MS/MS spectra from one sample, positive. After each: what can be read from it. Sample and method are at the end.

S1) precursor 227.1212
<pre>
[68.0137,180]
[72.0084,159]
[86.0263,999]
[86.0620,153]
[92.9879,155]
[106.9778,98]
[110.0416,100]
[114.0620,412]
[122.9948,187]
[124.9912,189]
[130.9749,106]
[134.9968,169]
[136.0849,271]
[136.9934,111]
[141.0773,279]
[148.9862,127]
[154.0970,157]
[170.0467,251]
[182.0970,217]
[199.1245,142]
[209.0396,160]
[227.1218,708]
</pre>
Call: No confident formula. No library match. Eluted at 75 s.

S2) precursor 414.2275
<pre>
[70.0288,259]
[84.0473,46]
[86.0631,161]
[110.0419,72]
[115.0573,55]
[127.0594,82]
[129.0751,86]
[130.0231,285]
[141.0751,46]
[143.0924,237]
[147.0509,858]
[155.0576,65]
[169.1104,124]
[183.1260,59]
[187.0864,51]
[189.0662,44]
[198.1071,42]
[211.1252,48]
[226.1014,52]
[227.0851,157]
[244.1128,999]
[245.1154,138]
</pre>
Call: Probably not a sample metabolite as such: magnesium adduct ion, MgC18H36N3O4S+. Eluted at 77 s.

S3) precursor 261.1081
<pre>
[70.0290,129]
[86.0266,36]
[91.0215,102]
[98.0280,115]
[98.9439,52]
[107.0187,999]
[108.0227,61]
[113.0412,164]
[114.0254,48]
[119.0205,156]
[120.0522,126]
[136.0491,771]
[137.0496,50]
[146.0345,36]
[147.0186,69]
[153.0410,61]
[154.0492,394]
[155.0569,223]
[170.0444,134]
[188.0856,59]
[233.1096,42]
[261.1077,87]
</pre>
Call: Mass differences fit C3H9NO2 to 170.0444. Fragments with one fitting formula: 70.0290 C3H4NO+. No confident formula. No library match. Eluted at 91 s.

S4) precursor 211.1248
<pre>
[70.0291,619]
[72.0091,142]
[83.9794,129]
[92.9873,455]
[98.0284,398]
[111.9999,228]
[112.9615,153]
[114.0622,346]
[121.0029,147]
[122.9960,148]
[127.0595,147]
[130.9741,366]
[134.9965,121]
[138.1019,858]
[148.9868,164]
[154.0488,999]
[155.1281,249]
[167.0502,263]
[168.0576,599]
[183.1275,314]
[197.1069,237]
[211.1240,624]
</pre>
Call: No confident formula. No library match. Eluted at 95 s.

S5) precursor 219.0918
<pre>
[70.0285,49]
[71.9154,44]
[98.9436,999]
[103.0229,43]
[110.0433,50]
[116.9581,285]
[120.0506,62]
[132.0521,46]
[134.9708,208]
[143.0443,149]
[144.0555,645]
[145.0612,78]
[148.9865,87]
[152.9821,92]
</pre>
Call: Likely inorganic or metal-containing ion. This scan alone may not settle the call. Eluted at 97 s.

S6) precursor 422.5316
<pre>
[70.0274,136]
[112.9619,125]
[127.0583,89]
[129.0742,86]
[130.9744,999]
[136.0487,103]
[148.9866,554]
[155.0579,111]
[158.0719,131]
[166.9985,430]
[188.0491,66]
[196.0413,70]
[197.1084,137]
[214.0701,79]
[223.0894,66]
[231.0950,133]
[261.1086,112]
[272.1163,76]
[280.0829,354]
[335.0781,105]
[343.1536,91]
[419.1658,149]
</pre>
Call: Likely inorganic or metal-containing ion. This scan alone may not settle the call. Eluted at 102 s.

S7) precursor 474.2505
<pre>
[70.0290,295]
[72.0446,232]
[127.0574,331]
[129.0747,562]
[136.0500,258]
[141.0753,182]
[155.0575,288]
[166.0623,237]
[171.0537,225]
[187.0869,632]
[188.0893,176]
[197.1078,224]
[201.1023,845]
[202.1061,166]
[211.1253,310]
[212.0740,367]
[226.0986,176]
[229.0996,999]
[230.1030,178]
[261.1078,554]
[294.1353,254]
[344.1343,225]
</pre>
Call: Fragments with one fitting formula: 136.0500 C6H6N3O+, 72.0446 C3H6NO+, 70.0290 C3H4NO+. No confident formula. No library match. Eluted at 108 s.

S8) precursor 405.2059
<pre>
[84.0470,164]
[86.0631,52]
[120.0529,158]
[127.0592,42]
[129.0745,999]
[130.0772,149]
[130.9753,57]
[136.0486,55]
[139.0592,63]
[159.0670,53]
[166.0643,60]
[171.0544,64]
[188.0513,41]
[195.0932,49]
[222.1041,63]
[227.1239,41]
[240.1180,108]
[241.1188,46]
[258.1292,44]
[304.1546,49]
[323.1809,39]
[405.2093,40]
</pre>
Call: Probably not a sample metabolite as such: magnesium adduct ion, MgC14H34N2O8Na+. Eluted at 121 s.

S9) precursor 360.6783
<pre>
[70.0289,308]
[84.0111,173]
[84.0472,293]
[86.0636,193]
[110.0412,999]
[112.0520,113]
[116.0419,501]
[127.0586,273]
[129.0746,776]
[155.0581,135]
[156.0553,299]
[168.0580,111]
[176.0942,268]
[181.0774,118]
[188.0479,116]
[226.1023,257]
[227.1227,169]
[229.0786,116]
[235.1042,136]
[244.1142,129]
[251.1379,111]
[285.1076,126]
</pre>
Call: Fragments with one fitting formula: 156.0553 C9H6N3+, 70.0289 C3H4NO+. No confident formula. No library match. Eluted at 121 s.

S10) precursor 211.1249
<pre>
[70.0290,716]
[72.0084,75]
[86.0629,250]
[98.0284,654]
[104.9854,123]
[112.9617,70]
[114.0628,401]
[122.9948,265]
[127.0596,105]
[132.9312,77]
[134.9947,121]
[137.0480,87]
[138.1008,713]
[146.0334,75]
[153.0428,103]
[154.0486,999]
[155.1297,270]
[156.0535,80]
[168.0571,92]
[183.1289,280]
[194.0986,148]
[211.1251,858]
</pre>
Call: Mass differences fit NH3 to 194.0986, CO to 183.1289. No confident formula. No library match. Eluted at 125 s.

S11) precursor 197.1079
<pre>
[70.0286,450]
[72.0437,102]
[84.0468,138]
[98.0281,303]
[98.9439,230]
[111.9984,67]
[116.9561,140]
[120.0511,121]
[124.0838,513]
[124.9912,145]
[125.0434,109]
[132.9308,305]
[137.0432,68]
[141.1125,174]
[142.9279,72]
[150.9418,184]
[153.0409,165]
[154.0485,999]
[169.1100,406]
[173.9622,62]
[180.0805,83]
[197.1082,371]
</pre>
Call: No confident formula. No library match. Eluted at 127 s.

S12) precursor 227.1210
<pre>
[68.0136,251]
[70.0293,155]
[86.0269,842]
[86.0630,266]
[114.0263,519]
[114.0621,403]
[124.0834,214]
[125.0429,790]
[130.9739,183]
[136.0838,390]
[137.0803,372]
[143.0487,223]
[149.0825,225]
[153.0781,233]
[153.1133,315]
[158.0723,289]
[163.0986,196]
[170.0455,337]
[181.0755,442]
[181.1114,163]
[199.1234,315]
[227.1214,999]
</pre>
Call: Fragments with one fitting formula: 153.1133 C7H13N4+, 68.0136 C3H2NO+. No confident formula. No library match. Eluted at 130 s.

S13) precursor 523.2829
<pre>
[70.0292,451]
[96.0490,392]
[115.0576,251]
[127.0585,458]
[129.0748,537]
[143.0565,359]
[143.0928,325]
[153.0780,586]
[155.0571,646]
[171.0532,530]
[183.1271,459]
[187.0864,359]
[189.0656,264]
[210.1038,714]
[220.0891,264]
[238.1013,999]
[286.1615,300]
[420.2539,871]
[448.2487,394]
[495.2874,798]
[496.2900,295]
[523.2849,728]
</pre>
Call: Mass differences fit CO to 495.2874, C2H5NO2 to 448.2487. Fragments with one fitting formula: 143.0928 C5H11N4O+, 70.0292 C3H4NO+. No confident formula. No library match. Eluted at 139 s.

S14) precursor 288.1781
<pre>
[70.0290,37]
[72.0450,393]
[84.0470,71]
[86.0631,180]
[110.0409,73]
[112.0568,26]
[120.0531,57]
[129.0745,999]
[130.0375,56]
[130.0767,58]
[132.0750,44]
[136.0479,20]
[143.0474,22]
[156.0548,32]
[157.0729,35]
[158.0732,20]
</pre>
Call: Probably not a sample metabolite as such: magnesium adduct ion, MgC13H28O5+. Eluted at 140 s.

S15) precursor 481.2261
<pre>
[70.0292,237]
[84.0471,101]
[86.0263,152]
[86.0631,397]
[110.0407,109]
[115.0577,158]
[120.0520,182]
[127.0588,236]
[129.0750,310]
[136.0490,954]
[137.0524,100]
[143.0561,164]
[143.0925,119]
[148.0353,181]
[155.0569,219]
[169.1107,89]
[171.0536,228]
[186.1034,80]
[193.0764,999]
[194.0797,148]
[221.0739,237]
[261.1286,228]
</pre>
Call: Fragments with one fitting formula: 143.0925 C5H11N4O+, 70.0292 C3H4NO+. No confident formula. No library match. Eluted at 147 s.

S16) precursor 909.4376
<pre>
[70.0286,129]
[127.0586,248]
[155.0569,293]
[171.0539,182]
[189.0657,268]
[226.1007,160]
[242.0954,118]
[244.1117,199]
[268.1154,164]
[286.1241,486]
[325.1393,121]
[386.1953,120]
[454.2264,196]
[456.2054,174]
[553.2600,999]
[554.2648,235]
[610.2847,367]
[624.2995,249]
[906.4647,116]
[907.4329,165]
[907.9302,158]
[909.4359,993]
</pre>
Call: Fragments with one fitting formula: 70.0286 C3H4NO+. No confident formula. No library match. Eluted at 149 s.

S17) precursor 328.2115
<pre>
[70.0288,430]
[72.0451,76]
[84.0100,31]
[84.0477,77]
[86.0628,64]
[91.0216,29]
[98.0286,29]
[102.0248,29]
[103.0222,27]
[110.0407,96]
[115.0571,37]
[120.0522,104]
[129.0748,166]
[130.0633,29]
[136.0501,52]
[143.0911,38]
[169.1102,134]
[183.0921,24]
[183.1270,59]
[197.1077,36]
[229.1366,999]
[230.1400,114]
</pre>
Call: Fragments with one fitting formula: 136.0501 C6H6N3O+, 70.0288 C3H4NO+. No confident formula. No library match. Eluted at 150 s.

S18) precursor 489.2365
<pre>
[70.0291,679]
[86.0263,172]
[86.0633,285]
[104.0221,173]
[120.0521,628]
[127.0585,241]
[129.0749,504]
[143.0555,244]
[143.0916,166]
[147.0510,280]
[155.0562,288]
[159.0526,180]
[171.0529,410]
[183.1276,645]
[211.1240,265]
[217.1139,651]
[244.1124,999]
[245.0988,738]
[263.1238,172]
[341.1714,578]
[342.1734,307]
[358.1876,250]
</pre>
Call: Fragments with one fitting formula: 70.0291 C3H4NO+. No confident formula. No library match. Eluted at 150 s.

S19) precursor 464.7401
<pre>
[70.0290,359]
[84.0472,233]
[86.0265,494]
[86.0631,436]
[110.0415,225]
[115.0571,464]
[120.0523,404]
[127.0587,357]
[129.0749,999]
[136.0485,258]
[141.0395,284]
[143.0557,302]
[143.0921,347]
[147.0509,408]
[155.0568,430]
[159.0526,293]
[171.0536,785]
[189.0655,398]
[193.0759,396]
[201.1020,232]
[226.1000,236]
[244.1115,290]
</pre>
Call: Fragments with one fitting formula: 70.0290 C3H4NO+. No confident formula. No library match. Eluted at 150 s.

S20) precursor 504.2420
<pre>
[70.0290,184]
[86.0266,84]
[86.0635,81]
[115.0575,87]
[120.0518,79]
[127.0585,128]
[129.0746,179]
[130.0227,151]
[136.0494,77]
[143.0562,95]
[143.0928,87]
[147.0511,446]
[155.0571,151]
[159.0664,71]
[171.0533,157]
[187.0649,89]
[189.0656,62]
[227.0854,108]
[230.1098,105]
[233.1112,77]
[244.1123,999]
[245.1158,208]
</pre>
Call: Fragments with one fitting formula: 159.0664 C8H7N4+, 143.0928 C5H11N4O+, 70.0290 C3H4NO+. No confident formula. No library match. Eluted at 152 s.

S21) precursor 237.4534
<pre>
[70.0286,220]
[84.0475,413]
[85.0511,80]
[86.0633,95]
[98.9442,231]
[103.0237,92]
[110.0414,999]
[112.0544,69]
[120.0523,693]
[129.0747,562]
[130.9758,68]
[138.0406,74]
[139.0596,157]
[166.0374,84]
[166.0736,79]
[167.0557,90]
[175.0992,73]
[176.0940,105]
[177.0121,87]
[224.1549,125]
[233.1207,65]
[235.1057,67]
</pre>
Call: No confident formula. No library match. Eluted at 155 s.

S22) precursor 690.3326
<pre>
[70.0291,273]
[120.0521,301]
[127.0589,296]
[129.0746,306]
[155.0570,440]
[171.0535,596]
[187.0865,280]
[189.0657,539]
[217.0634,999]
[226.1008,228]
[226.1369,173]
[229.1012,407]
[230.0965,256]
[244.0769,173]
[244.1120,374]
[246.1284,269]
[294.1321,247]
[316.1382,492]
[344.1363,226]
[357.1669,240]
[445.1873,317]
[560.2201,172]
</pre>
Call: Fragments with one fitting formula: 70.0291 C3H4NO+. No confident formula. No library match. Eluted at 157 s.

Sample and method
Species named by the depositors: Skin microbe isolates
MS platform: impact HD
Preparation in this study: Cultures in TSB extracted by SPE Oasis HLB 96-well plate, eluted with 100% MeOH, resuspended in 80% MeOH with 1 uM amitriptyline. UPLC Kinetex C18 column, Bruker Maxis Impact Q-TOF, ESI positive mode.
Setting: human skin isolate
Extract: SPE HLB, 100% MeOH elution
Medium: TSB
Material: culture extract of skin isolate
Project: Human Skin Microbiome Isolates
Keywords: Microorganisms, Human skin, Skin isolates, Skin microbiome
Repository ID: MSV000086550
